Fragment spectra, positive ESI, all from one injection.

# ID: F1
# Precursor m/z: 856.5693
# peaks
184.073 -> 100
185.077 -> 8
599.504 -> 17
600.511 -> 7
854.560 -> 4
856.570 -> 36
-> Best ion formula, uncertain: C46H83NO11P+. Estimated probability 0.64. Retention 694 s.
Peak formulas, by exact mass: 856.570: C46H83NO11P+ (precursor); 600.511: C35H71NO4P+; 599.504: C39H67O4+; 184.073: C5H15NO4P+

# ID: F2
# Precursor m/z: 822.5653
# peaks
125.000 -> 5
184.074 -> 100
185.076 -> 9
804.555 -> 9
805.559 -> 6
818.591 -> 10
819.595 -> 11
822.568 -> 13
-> [M+H]+ of PC 38:6;O, C46H80NO9P. A better scan would help confirm this. Estimated probability 0.90. Retention 698 s.
Peak formulas, by exact mass: 822.568: C46H81NO9P+ (precursor); 804.555: C46H79NO8P+ (H2O lost); 184.074: C5H15NO4P+; 125.000: C2H6O4P+

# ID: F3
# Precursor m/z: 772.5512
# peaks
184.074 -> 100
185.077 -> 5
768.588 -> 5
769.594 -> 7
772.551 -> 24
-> Likely the lipid PC 34:3;O (C42H78NO9P, [M+H]+). Estimated probability 0.84. Retention 710 s.
Peak formulas, by exact mass: 772.551: C42H79NO9P+ (precursor); 184.074: C5H15NO4P+

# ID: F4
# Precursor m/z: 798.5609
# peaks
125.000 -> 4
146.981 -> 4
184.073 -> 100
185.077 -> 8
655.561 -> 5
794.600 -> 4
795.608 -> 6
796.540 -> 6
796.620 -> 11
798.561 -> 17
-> Likely the lipid PC 36:4;O (C44H80NO9P, [M+H]+). Estimated probability 0.77. Retention 735 s.
Peak formulas, by exact mass: 798.561: C44H81NO9P+ (precursor); 184.073: C5H15NO4P+; 125.000: C2H6O4P+

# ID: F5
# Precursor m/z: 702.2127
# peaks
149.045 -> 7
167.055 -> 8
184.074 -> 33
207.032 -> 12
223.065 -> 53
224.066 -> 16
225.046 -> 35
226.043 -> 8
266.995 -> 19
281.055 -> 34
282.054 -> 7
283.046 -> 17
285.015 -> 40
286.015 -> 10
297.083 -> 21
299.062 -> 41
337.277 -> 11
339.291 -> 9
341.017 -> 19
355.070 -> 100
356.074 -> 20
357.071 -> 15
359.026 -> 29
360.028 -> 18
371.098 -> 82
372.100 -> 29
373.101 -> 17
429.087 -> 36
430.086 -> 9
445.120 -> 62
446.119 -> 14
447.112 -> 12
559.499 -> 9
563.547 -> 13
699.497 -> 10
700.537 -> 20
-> Unknown. Retention 745 s.

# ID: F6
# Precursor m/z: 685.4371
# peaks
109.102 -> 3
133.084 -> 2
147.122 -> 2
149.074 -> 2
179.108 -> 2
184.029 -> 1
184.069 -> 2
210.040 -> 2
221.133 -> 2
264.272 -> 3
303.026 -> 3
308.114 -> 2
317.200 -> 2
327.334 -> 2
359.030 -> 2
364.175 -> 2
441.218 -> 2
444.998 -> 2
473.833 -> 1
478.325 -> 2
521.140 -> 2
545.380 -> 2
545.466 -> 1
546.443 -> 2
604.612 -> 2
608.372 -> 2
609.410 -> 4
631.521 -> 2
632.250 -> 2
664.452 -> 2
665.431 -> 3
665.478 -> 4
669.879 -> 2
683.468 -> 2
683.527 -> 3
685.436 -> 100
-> Best ion formula, uncertain: C42H63NaO4P+. This ion alone may not settle the call. Retention 749 s.

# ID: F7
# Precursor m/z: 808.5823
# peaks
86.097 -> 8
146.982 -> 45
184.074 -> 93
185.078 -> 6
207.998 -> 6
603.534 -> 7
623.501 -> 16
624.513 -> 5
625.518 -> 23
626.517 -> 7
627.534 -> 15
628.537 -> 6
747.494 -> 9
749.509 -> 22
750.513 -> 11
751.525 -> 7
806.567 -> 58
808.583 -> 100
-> Best ion formula, uncertain: C44H84NNaO8P+. Class: Glycerophospholipids. Estimated probability 0.52. Retention 782 s.
Peak formulas, by exact mass: 808.583: C44H84NNaO8P+ (precursor); 751.525: C41H77NaO8P+ (C3H7N lost); 627.534: C39H72NaO4+; 603.534: C37H72NaO4+; 146.982: C2H5NaO4P+; 86.097: C5H12N+

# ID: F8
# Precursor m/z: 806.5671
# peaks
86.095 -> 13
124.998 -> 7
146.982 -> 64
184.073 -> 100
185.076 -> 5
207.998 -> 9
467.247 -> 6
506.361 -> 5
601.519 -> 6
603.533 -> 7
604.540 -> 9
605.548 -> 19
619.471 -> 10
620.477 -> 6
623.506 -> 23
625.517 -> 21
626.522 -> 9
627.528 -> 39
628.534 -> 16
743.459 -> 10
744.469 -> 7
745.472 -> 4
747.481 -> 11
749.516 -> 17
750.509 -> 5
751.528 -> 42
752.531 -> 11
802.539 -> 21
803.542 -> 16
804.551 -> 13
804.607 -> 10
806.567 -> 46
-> C46H81NO8P+; most likely C46H80NO8P as [M+H]+. No structure assigned. A better scan would help confirm this. Estimated probability 0.88. Retention 792 s.
Peak formulas, by exact mass: 806.567: C46H81NO8P+ (precursor); 751.528: C43H76O8P+ (C3H5N lost); 750.509: C42H73NO8P+ (C4H8 lost); 625.517: C34H74O7P+; 623.506: C41H67O4+; 619.471: C34H68O7P+; 601.519: C39H69O4+; 506.361: C26H53NO6P+; 184.073: C5H15NO4P+

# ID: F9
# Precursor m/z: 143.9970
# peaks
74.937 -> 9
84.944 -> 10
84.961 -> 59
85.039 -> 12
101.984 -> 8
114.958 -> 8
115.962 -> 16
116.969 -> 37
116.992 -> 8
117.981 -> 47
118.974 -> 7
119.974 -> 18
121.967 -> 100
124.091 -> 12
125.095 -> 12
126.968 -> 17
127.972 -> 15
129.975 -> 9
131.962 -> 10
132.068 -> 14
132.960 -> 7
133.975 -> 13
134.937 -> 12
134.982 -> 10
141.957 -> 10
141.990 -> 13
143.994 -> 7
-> Reads as inorganic or metal-containing ion. Estimated probability 0.80. Retention 803 s.

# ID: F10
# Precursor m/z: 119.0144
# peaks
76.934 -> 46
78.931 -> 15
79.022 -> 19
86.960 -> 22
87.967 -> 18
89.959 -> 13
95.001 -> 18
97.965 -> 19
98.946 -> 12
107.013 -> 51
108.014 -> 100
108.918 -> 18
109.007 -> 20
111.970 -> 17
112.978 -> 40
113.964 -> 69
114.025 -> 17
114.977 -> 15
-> Reads as inorganic or metal-containing ion. Estimated probability 0.65. Retention 823 s.

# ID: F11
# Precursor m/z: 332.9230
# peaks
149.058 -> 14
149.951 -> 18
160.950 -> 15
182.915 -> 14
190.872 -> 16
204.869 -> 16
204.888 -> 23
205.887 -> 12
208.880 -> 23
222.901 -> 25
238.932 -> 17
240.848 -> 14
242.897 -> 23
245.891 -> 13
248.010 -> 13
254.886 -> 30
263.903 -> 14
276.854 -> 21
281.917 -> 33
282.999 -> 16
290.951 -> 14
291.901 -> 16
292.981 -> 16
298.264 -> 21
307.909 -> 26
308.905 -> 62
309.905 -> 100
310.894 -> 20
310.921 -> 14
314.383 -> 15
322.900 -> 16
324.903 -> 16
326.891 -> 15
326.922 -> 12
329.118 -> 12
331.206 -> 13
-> Reads as inorganic or metal-containing ion. Estimated probability 0.65. Retention 832 s.

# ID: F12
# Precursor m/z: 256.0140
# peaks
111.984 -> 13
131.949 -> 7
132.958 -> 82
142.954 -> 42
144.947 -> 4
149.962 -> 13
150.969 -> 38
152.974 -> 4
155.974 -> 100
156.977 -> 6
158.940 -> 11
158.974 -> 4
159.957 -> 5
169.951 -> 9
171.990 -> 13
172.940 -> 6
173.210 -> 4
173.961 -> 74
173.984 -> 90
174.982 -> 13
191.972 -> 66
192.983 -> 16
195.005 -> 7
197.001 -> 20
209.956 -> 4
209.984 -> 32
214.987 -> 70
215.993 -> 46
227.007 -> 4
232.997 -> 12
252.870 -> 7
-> Reads as inorganic or metal-containing ion. Estimated probability 0.80. Retention 840 s.

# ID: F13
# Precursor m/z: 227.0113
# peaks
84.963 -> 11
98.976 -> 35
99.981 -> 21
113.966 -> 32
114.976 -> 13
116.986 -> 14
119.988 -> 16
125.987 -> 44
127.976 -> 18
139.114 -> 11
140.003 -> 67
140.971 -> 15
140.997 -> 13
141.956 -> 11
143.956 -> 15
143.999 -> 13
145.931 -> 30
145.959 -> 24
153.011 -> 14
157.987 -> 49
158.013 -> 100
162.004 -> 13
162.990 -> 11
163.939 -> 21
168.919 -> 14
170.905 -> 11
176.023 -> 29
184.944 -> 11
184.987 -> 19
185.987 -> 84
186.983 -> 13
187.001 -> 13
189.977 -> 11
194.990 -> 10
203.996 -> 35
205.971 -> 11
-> Reads as inorganic or metal-containing ion. Estimated probability 0.65. Retention 843 s.

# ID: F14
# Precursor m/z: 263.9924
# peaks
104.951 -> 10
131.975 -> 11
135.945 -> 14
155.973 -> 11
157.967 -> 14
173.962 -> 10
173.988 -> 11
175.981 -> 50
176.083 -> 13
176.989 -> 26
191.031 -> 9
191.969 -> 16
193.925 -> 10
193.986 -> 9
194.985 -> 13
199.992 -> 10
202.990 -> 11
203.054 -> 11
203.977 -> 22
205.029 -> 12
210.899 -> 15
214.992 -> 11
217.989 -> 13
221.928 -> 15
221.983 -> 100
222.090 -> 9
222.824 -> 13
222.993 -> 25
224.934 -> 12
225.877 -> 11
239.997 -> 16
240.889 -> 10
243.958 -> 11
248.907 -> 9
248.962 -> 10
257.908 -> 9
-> Reads as inorganic or metal-containing ion. Estimated probability 0.65. Retention 847 s.

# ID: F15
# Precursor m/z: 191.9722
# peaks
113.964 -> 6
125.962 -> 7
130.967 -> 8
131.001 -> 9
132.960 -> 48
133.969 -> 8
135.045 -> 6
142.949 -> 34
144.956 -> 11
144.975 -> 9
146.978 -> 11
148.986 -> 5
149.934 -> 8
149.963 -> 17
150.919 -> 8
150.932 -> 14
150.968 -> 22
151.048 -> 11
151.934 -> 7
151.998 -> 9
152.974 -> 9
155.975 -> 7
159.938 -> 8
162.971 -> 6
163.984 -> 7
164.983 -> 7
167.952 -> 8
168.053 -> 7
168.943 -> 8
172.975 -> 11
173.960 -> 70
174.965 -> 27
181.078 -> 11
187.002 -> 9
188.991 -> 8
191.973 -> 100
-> Reads as inorganic or metal-containing ion. Estimated probability 0.65. Retention 850 s.

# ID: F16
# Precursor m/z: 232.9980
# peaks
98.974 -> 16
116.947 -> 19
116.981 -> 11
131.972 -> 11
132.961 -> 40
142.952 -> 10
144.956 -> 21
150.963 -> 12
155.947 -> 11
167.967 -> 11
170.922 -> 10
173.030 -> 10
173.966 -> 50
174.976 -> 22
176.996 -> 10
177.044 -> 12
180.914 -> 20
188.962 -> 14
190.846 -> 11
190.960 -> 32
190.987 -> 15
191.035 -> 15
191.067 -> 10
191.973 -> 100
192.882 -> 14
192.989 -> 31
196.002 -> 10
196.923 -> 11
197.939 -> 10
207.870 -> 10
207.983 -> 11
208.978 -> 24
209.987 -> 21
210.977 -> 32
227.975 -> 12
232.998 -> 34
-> Reads as inorganic or metal-containing ion. Estimated probability 0.65. Retention 853 s.

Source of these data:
Source: Mus musculus
Instrument: Bruker impact HD (Q-TOF)
Study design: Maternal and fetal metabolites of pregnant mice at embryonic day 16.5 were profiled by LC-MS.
Sample: time: embryonic day 16.5
Project: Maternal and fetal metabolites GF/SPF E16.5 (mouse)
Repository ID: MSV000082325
